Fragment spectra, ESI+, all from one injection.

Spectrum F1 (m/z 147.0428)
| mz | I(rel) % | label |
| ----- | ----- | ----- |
| 82.072 | 1 |  |
| 84.962 | 1 |  |
| 86.017 | 1 |  |
| 91.052 | 1 | C7H7+ |
| 119.048 | 17 | C8H7O+ |
| 120.052 | 2 |  |
| 128.049 | 4 |  |
| 128.072 | 1 |  |
| 130.001 | 1 |  |
| 131.972 | 1 |  |
| 134.971 | 2 |  |
| 145.086 | 2 |  |
| 147.043 | 100 | precursor |
Assignment: The ion is C9H7O2+. A better scan would help confirm this. (p = 0.91). tR 1.2 min.

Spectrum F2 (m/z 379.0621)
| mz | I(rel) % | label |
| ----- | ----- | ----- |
| 85.023 | 2 |  |
| 119.047 | 3 |  |
| 119.082 | 2 |  |
| 120.050 | 2 |  |
| 143.012 | 2 |  |
| 147.043 | 22 | C9H7O2+ |
| 148.046 | 2 |  |
| 151.045 | 2 |  |
| 169.026 | 6 |  |
| 233.025 | 35 | C6H10NaO8+ |
| 234.024 | 3 |  |
| 262.043 | 2 |  |
| 377.160 | 2 |  |
| 379.062 | 100 | precursor |
Assignment: Tentatively Coumaroyl + C6H9O8, O=C(C=Cc1ccc(O)cc1)OC(C(=O)O)C(O)C(O)C(O)C(=O)O (C15H16O10, [M+Na]+). (p = 0.62). tR 1.2 min.
Ranked candidates for C15H16O10 [M+Na]+: Coumaroyl + C6H9O8, O=C(C=Cc1ccc(O)cc1)OC(C(=O)O)C(O)C(O)C(O)C(=O)O 62%; something else 38%

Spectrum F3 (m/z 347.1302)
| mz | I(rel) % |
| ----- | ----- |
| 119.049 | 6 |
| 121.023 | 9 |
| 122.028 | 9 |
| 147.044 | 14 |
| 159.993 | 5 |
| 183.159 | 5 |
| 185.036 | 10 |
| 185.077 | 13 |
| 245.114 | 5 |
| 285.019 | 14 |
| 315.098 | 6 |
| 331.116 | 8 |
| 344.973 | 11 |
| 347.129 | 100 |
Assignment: Best ion formula, uncertain: C15H23O9+. A better scan would help confirm this. tR 1.2 min.

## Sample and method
Sample origin: Citrus sinensis
MS platform: maXis 4G
Preparation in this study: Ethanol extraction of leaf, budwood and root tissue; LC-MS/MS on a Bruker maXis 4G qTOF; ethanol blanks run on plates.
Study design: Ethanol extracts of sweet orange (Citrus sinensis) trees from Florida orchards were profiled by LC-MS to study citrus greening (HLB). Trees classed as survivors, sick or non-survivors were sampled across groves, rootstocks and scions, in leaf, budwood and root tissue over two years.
Genotype: rootstock Cleopatra Mandarin
Material: Budwood
Setting: orchard grove
Extract: ethanol
Strain: Temple scion
Disease rating: 3.5
Project: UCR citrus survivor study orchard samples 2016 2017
